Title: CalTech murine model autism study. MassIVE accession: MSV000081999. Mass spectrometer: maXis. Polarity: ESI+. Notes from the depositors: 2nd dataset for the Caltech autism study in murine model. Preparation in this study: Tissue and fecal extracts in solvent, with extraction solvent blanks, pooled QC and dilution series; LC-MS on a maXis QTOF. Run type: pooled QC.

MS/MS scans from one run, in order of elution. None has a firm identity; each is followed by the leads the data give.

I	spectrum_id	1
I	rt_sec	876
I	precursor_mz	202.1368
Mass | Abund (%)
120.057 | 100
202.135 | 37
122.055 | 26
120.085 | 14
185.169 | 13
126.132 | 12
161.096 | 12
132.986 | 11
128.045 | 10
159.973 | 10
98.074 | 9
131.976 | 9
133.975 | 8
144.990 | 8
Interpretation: The ion is C11H21ClN+. A better scan would help confirm this.
Peak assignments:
- m/z 120.057 C5H11ClN+
- m/z 202.135 precursor

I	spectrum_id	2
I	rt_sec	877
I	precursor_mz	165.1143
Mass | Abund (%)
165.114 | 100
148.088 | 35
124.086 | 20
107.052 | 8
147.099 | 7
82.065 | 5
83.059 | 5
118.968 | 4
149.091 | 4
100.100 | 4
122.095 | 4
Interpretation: Best ion formula, uncertain: C8H13N4+. A better scan would help confirm this.

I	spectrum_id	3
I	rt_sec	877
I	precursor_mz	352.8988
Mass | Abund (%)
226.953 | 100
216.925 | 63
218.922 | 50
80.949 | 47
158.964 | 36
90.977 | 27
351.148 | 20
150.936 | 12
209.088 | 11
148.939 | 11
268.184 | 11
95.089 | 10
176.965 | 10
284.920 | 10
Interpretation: Reads as inorganic or metal-containing ion.

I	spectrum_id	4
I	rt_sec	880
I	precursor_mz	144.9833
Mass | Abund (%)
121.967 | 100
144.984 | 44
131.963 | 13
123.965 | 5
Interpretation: Reads as inorganic or metal-containing ion. A better scan would help confirm this.

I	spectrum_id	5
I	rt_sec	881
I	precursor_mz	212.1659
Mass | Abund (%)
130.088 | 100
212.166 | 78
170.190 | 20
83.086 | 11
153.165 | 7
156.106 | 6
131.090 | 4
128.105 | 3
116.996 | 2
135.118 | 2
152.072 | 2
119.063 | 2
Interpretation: Best ion formula, uncertain: C12H22NO2+. A better scan would help confirm this.

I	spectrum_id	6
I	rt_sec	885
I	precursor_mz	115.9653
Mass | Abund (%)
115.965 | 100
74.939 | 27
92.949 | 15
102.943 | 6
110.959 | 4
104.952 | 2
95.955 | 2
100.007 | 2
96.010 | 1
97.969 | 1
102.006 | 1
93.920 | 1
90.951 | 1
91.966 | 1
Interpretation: Reads as inorganic or metal-containing ion.

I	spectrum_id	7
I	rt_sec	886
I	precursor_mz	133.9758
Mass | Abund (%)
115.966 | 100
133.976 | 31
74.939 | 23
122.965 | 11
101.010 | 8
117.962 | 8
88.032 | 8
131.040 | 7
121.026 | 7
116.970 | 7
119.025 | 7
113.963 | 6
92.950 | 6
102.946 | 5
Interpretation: Reads as inorganic or metal-containing ion. A better scan would help confirm this.

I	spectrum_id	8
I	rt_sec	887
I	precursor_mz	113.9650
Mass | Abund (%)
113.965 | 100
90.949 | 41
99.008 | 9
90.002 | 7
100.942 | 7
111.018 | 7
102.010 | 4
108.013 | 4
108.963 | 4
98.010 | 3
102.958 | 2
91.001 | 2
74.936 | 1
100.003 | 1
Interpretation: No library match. Formula: undetermined.

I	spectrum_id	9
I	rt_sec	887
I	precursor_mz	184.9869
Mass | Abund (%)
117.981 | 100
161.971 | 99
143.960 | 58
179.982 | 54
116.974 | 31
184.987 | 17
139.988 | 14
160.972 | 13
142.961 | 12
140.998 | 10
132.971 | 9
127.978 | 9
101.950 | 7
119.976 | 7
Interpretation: Reads as inorganic or metal-containing ion.

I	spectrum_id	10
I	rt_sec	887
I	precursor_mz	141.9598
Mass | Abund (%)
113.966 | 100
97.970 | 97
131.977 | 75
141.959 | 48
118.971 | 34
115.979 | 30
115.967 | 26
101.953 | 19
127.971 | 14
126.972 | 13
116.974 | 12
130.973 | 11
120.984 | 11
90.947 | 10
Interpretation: Reads as inorganic or metal-containing ion.

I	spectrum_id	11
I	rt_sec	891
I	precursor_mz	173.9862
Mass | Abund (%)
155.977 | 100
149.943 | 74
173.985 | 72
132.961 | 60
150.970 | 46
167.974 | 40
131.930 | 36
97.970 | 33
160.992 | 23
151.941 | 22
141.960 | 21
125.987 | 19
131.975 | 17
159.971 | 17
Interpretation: Reads as inorganic or metal-containing ion.

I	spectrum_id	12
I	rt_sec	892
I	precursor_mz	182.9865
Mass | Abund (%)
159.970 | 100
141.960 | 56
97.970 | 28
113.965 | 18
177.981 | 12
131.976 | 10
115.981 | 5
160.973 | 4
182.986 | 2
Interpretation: Reads as inorganic or metal-containing ion.

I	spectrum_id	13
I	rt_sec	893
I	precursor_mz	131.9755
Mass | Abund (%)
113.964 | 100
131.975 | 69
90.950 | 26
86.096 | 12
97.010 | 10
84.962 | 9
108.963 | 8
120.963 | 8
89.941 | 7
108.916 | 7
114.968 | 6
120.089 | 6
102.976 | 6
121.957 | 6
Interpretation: Best ion formula, uncertain: C3H2NO3S+. May be an in-source fragment.
Peak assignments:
- m/z 113.964 C3NO2S+
- m/z 131.975 precursor

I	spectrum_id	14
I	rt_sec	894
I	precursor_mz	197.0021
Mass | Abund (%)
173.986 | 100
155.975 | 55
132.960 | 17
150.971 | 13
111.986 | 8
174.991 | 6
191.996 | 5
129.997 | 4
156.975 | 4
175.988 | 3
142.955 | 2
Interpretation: Reads as inorganic or metal-containing ion.

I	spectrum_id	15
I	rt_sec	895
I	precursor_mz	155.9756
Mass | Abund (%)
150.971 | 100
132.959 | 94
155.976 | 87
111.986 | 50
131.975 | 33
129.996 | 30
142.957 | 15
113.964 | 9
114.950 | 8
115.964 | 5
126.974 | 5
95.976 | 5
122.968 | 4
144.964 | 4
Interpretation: Reads as inorganic or metal-containing ion.

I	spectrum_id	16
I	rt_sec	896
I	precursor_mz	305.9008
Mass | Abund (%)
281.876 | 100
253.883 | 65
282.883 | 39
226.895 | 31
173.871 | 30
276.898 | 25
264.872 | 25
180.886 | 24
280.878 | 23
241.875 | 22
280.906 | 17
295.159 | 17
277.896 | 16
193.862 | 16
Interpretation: Reads as inorganic or metal-containing ion. A better scan would help confirm this.

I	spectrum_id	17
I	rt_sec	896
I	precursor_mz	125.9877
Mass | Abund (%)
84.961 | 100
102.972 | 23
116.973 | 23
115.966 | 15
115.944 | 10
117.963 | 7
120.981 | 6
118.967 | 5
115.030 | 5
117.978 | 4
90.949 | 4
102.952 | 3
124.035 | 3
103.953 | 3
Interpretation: Reads as inorganic or metal-containing ion.

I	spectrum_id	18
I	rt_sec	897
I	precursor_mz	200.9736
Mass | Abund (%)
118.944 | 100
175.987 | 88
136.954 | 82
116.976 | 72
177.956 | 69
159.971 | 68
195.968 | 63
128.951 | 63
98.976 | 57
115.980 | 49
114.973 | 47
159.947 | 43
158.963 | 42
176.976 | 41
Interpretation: Reads as inorganic or metal-containing ion.

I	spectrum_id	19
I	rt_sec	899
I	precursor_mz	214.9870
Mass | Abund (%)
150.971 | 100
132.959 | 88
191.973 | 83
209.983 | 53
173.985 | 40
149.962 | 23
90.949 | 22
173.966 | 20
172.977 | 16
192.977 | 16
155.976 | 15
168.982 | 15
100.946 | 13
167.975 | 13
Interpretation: Reads as inorganic or metal-containing ion.

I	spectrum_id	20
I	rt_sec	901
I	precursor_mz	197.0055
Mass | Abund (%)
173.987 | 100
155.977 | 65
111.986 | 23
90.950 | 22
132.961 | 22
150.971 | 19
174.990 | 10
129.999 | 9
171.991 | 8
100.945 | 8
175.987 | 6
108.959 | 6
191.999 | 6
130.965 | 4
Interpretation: Reads as inorganic or metal-containing ion.
